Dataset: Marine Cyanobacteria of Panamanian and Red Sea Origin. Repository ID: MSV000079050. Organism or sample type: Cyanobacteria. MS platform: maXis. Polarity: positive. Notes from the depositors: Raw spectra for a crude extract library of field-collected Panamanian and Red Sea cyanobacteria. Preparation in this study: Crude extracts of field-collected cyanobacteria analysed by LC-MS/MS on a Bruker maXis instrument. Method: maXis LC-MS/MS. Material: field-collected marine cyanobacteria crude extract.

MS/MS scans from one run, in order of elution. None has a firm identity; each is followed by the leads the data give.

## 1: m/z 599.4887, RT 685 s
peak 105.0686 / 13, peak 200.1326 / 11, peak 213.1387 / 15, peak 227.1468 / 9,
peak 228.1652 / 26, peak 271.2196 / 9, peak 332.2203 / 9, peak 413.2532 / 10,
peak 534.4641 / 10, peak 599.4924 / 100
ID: Tentative composition C35H67O7+. This ion alone may not settle the call.

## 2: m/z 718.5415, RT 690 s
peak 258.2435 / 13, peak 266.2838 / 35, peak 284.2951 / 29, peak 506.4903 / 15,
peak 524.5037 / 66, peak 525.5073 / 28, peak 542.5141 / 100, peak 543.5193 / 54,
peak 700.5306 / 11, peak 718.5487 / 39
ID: Likely CCCCCCCCCCCCCCCC(O)C(COC1OC(C(=O)O)C(O)C(O)C1O)NC(=O)C(O)CCCCCCCCCCCCC or a close isomer (C39H75NO10, [M+H]+). Class: Sphingolipids. (p = 0.73).
Candidates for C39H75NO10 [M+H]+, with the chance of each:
CCCCCCCCCCCCCCCC(O)C(COC1OC(C(=O)O)C(O)C(O)C1O)NC(=O)C(O)CCCCCCCCCCCCC, p=0.73
something else, p=0.27
Peaks:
718.5487 C39H76NO10+ precursor
700.5306 C39H74NO9+
543.5193 C37H67O2+
542.5141 C33H68NO4+
524.5037 C33H66NO3+
506.4903 C33H64NO2+
284.2951 C18H38NO+
266.2838 C18H36N+
258.2435 C15H32NO2+

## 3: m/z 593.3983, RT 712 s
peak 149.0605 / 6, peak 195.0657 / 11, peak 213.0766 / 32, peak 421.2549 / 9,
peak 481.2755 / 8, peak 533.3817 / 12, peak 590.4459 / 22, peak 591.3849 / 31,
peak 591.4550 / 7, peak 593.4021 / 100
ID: Tentative composition C32H58NaO8+. (p = 0.56).
Candidates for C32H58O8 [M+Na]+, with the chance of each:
tris(2-ethylhexyl) 2-acetyloxypropane-1,2,3-tricarboxylate, CCCCC(CC)COC(=O)CC(CC(=O)OCC(CC)CCCC)(OC(C)=O)C(=O)OCC(CC)CCCC, p=0.20
CC(=O)OC(CC(=O)OCCCCCC(C)C)(CC(=O)OCCCCCC(C)C)C(=O)OCCCCCC(C)C, p=0.08
something else, p=0.72
Peaks:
593.4021 C32H58NaO8+ precursor
533.3817 C30H54NaO6+
481.2755 C24H42NaO8+
421.2549 C22H38NaO6+
213.0766 C10H13O5+
195.0657 C10H11O4+
149.0605 C9H9O2+

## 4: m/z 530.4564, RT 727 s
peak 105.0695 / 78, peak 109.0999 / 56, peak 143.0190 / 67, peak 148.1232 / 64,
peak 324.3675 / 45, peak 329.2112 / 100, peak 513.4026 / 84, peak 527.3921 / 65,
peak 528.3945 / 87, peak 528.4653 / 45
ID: Tentative composition C34H60NO3+. This ion alone may not settle the call.

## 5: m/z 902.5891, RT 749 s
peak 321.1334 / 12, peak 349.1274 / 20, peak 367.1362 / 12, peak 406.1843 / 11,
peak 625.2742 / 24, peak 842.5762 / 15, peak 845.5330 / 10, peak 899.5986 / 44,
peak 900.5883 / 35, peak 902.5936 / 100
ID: Tentative composition C56H77N4O6+. The selected precursor is its M+1 isotope peak. (p = 0.64)

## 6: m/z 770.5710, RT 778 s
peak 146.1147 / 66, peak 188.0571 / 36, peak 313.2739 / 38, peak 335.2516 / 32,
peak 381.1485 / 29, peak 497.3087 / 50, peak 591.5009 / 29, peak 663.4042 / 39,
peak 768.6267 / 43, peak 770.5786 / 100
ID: Tentative composition C43H81NO8P+.

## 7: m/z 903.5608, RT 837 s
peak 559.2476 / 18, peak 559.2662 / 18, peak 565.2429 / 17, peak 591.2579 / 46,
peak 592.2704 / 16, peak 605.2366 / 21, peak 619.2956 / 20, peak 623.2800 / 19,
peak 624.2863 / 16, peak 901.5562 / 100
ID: Tentative composition C55H75N4O7+. A better scan would help confirm this. (p = 0.72).
Peaks:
619.2956 C37H39N4O5+
605.2366 C35H33N4O6+
592.2704 C37H38NO6+
591.2579 C35H35N4O5+
565.2429 C33H33N4O5+

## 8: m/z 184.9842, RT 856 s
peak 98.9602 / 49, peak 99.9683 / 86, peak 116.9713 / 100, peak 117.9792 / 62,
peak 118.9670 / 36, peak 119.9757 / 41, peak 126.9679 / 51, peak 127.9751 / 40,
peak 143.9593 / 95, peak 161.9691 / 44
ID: Reads as inorganic or metal-containing ion. (p = 0.80)
